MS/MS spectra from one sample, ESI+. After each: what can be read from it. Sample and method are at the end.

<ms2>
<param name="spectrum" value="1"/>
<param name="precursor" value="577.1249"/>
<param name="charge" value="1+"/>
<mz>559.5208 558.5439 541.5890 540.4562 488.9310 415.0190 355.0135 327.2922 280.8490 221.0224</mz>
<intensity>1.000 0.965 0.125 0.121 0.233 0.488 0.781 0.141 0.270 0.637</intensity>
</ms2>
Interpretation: Likely siloxane background ion. A better scan would help confirm this. RT 20.9 min.

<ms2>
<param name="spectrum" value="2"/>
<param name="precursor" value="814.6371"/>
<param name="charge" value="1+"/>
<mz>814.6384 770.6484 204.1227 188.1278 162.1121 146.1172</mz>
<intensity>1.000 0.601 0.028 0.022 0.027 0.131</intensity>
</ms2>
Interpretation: Mass differences fit CO2 to 770.6484. Fragments with one fitting formula: 146.1172 C7H16NO2+. Formula: undetermined. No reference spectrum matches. RT 21.0 min.

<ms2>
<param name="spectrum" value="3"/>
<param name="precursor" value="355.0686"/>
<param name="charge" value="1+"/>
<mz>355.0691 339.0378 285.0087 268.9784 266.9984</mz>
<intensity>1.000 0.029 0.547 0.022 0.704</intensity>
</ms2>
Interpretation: Likely siloxane background ion. RT 21.0 min.

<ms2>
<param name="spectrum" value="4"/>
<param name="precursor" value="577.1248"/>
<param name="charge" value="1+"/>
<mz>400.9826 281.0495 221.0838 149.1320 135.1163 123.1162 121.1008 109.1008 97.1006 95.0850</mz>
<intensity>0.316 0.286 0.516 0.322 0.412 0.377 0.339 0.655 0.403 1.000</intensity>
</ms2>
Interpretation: Fragments with one fitting formula: 149.1320 C11H17+, 135.1163 C10H15+, 123.1162 C9H15+, 121.1008 C9H13+, 109.1008 C8H13+, 97.1006 C7H13+, 95.0850 C7H11+. Formula: undetermined. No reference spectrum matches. RT 21.0 min.

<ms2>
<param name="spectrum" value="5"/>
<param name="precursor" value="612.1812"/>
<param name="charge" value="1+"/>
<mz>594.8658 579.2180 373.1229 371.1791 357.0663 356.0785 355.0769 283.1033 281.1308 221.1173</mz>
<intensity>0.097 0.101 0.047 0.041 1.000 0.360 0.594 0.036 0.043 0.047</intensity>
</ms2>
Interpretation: Likely siloxane background ion. A better scan would help confirm this. RT 21.1 min.

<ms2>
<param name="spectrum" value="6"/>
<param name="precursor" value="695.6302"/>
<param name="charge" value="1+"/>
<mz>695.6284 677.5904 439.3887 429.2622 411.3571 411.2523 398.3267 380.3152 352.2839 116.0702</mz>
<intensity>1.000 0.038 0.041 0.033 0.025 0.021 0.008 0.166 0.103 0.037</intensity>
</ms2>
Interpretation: Fragments with one fitting formula: 116.0702 C5H10NO2+. Tentative formulas, best first: C42H83N2O5+, score 0.13. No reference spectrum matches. RT 21.2 min.

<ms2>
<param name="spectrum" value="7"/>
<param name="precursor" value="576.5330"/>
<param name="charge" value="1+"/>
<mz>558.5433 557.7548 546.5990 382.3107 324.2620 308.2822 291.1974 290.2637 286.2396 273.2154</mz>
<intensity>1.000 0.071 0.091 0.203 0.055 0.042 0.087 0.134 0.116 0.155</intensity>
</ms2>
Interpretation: Composition C37H70NO3+; not identified further. A better scan would help confirm this. Some main peaks are unassigned, so the spectrum may be mixed. RT 21.3 min.

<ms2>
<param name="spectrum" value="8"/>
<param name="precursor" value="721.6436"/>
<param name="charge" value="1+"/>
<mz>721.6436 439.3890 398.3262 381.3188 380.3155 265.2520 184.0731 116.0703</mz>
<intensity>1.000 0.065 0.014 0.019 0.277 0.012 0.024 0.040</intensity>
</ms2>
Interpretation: Tentative formulas, best first: C44H85N2O5+, score 0.52. If C44H85N2O5+: main product ions: 439.3890 C26H51N2O3+, 398.3262 C23H44NO4+, 380.3155 C23H42NO3+, 265.2520 C18H33O+, 116.0703 C5H10NO2+. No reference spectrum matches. RT 21.3 min.

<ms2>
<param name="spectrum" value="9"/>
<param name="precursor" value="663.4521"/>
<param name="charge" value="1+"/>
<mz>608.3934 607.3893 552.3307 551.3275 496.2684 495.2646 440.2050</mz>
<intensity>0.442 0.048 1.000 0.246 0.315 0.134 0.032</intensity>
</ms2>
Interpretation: Likely formula C42H63O4P ([M+H]+, ion C42H64O4P+). Some main peaks are unassigned, so the spectrum may be mixed. RT 21.3 min.

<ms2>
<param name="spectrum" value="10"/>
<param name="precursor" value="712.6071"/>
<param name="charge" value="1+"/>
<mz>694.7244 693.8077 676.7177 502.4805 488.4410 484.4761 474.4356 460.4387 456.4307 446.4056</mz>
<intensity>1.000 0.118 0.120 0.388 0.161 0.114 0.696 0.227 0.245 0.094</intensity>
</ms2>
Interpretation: Composition C42H82NO7+; not identified further. A better scan would help confirm this. RT 21.3 min.

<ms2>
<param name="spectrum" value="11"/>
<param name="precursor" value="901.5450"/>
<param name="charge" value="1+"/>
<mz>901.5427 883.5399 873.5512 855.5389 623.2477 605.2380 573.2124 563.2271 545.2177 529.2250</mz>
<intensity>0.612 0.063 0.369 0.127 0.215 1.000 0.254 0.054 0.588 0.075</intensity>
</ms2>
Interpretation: Tentative composition C55H73N4O7+. RT 21.4 min.
Candidates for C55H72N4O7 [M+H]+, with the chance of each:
  C=Cc1c(C)c2cc3nc(c4c5[nH]c(cc6nc(cc1[nH]2)C(C=O)=C6CC)c(C)c5C(=O)C4(O)C(=O)OC)C(CCC(=O)OCC=C(C)CCCC(C)CCCC(C)CCCC(C)C)C3C (0.43)
  something else (0.57)
Peaks:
  901.5427 C55H73N4O7+ (precursor)
  873.5512 C54H73N4O6+ (CO lost)
  855.5389 C54H71N4O5+ (CH2O2 lost)
  623.2477 C35H35N4O7+
  605.2380 C35H33N4O6+
  573.2124 C34H29N4O5+
  563.2271 C33H31N4O5+
  545.2177 C33H29N4O4+

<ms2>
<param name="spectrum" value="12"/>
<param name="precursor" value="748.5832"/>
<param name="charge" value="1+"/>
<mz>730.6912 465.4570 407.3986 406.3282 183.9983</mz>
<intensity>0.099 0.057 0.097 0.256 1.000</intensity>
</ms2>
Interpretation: Composition C41H83NO8P+; not identified further. A better scan would help confirm this. RT 21.4 min.

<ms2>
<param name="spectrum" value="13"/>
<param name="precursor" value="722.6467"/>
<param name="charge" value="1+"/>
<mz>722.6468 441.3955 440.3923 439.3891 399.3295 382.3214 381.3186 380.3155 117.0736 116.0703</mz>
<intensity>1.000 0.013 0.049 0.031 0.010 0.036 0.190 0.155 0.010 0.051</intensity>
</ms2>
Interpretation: Tentative formulas, best first: C45H88NO3S+, score 0.67. If C45H88NO3S+: fragment formulas: 440.3923 C27H54NOS+, 399.3295 C24H47O2S+, 381.3186 C24H45OS+, 380.3155 C23H42NO3+, 116.0703 C5H10NO2+. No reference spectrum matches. RT 21.4 min.

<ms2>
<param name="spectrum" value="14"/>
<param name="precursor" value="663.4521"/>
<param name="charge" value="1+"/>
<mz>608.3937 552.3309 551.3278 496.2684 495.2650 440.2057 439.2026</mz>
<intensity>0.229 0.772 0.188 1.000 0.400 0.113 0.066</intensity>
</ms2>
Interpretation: Composition C42H64O4P+; not identified further. RT 21.5 min.

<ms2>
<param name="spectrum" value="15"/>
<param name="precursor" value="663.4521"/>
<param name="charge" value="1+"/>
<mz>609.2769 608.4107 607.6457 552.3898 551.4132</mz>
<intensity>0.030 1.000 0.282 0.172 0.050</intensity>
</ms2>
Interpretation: Likely Tris(2,4-di-tert-butylphenyl)phosphate, CC(C)(C)c1ccc(OP(=O)(Oc2ccc(C(C)(C)C)cc2C(C)(C)C)Oc2ccc(C(C)(C)C)cc2C(C)(C)C)c(C(C)(C)C)c1 (C42H63O4P, [M+H]+). A better scan would help confirm this. RT 21.5 min.
Candidates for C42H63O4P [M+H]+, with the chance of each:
  Tris(2,4-di-tert-butylphenyl)phosphate, CC(C)(C)c1ccc(OP(=O)(Oc2ccc(C(C)(C)C)cc2C(C)(C)C)Oc2ccc(C(C)(C)C)cc2C(C)(C)C)c(C(C)(C)C)c1 (0.78)
  something else (0.22)

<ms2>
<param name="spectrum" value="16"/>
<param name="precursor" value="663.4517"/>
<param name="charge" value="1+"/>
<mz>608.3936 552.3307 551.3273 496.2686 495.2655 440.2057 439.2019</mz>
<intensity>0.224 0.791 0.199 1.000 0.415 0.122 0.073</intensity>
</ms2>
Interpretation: Composition C42H64O4P+; not identified further. Some main peaks are unassigned, so the spectrum may be mixed. RT 21.6 min.

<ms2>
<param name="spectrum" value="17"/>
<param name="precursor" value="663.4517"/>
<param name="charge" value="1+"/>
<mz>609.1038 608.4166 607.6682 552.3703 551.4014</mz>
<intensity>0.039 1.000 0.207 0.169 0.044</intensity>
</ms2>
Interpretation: Composition C42H64O4P+; not identified further. A better scan would help confirm this. RT 21.6 min.

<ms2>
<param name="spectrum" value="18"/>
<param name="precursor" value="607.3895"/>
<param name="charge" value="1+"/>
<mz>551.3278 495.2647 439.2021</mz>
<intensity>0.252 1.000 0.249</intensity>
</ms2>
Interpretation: Likely formula C38H55O4P ([M+H]+, ion C38H56O4P+). Class: Organic phosphoric acids and derivatives. RT 21.6 min.
Candidates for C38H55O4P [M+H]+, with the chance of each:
  CC(C)(C)c1ccc(OP(=O)(Oc2ccc(C(C)(C)C)cc2C(C)(C)C)Oc2ccc(C(C)(C)C)cc2C(C)(C)C)cc1 (in silico) (0.16)
  (2-tert-butylphenyl) bis(2,4-ditert-butylphenyl) phosphate, CC(C)(C)c1ccc(OP(=O)(Oc2ccccc2C(C)(C)C)Oc2ccc(C(C)(C)C)cc2C(C)(C)C)c(C(C)(C)C)c1 (0.04)
  something else (0.80)
Peaks:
  551.3278 C34H48O4P+ (C4H8 lost)
  495.2647 C30H40O4P+ (C8H16 lost)
  439.2021 C26H32O4P+ (C12H24 lost)

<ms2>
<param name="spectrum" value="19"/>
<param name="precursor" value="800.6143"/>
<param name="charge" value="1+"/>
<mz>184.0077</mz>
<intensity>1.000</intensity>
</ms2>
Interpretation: Tentative composition C45H87NO8P+. RT 21.7 min.

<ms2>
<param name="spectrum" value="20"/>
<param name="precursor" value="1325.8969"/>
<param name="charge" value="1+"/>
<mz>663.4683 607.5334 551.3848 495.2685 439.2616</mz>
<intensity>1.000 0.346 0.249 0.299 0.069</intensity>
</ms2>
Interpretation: Composition C84H127O8P2+; not identified further. Another ion of the same compound would help confirm this. Some main peaks are unassigned, so the spectrum may be mixed. RT 21.7 min.

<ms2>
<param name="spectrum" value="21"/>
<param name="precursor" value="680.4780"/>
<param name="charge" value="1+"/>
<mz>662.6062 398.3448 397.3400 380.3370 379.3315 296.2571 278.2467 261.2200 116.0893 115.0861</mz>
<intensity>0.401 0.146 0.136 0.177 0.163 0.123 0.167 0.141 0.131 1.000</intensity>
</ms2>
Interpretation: Fragments with one fitting formula: 115.0861 C5H11N2O+. Formula: undetermined. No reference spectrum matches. RT 21.7 min.

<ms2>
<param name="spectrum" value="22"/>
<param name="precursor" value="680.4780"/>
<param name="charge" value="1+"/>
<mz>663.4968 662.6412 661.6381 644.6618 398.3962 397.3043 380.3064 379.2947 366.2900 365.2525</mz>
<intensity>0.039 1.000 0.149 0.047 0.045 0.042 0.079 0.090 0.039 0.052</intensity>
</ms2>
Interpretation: Tentative composition C42H67NO4P+. Another ion of the same compound would help confirm this. Some main peaks are unassigned, so the spectrum may be mixed. RT 21.7 min.

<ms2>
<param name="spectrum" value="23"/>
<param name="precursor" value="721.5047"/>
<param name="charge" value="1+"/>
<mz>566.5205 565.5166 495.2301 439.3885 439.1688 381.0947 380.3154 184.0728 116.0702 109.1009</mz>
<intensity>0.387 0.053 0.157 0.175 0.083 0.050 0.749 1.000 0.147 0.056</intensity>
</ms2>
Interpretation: Fragments with one fitting formula: 116.0702 C5H10NO2+, 109.1009 C8H13+. Formula: undetermined. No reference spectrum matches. RT 21.7 min.

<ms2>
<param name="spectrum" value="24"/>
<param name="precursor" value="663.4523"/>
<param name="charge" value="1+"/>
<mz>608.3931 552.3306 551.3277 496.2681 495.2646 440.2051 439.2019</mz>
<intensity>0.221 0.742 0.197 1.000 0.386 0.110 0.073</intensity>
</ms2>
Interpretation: Composition C42H64O4P+; not identified further. Some main peaks are unassigned, so the spectrum may be mixed. RT 21.8 min.

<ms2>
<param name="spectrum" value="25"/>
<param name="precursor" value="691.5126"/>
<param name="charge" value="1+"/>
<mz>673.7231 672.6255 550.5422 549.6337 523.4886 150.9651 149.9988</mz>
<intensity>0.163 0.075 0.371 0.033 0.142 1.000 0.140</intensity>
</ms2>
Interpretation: Likely inorganic or metal-containing ion. RT 21.8 min.

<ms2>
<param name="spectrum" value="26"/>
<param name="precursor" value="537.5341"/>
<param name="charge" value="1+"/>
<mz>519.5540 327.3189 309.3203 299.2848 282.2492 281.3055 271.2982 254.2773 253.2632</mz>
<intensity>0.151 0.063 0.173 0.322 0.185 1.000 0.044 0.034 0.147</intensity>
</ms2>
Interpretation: [M+H]+ of C34H68N2O2; a weak lead is N-[2-(hexadecanoylamino)ethyl]hexadecanamide, CCCCCCCCCCCCCCCC(=O)NCCNC(=O)CCCCCCCCCCCCCCC or something close to it. Class: Fatty Acyls. A better scan would help confirm this. RT 21.8 min.
Candidates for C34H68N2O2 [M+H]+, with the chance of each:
  N-[2-(hexadecanoylamino)ethyl]hexadecanamide, CCCCCCCCCCCCCCCC(=O)NCCNC(=O)CCCCCCCCCCCCCCC (0.52)
  CCCCCCCCCCCCCCCCCC(=O)NCCNC(=O)CCCCCCCCCCCCC (in silico) (0.04)
  something else (0.44)
Peaks:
  271.2982 C18H39O+
  253.2632 C16H33N2+

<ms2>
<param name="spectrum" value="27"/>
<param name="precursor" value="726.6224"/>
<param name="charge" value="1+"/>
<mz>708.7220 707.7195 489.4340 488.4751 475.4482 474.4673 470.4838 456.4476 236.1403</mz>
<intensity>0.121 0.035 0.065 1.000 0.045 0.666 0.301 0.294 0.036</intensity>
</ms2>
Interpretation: Composition C43H84NO7+; not identified further. A better scan would help confirm this. RT 21.8 min.

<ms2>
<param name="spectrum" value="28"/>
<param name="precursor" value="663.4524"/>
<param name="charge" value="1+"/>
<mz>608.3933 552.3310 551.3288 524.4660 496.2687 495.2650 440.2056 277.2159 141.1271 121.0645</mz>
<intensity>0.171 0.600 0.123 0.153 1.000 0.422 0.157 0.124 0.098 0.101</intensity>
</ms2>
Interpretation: Composition C42H64O4P+; not identified further. RT 21.9 min.

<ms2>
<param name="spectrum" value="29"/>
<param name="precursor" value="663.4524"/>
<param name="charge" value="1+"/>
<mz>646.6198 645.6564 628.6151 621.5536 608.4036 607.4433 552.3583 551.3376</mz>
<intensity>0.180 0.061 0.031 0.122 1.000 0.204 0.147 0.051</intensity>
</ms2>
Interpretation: Tentative composition C42H64O4P+. A better scan would help confirm this. RT 21.9 min.

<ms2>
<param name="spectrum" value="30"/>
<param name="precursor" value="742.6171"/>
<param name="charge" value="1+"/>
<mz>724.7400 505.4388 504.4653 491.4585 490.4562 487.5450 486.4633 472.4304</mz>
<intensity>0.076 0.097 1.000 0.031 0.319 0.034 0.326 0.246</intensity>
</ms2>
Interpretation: Composition C43H84NO8+; not identified further. A better scan would help confirm this. RT 22.0 min.

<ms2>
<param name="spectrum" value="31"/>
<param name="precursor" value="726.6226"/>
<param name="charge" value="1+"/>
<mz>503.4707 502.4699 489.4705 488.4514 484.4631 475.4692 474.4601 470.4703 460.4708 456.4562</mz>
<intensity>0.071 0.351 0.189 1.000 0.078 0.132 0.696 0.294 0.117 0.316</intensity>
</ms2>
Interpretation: Composition C43H84NO7+; not identified further. A better scan would help confirm this. RT 22.0 min.

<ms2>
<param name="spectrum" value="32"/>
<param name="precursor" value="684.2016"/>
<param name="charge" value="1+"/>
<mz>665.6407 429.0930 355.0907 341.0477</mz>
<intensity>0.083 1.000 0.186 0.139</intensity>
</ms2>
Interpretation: Likely siloxane background ion. A better scan would help confirm this. RT 22.0 min.

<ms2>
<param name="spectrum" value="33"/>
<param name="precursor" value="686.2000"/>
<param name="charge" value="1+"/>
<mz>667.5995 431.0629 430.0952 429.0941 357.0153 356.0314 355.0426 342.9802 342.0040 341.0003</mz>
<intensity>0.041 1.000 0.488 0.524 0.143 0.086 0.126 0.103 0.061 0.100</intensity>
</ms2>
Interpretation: Likely siloxane background ion. A better scan would help confirm this. RT 22.0 min.

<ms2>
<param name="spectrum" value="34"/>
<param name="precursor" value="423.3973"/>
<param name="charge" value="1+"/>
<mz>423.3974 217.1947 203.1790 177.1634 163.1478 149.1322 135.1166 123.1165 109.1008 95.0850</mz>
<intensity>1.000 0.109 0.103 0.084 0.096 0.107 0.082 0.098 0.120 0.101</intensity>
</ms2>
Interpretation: Tentative composition C31H51+. RT 22.1 min.
Peaks:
  423.3974 C31H51+ (precursor)
  217.1947 C16H25+
  203.1790 C15H23+
  177.1634 C13H21+
  163.1478 C12H19+
  149.1322 C11H17+
  135.1166 C10H15+
  123.1165 C9H15+
  109.1008 C8H13+
  95.0850 C7H11+

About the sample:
Source given for the study: soil microbial community
MS platform: LTQ Orbitrap Velos Pro
Material: arid grassland soil
Time: 90 min after wet-up
Method: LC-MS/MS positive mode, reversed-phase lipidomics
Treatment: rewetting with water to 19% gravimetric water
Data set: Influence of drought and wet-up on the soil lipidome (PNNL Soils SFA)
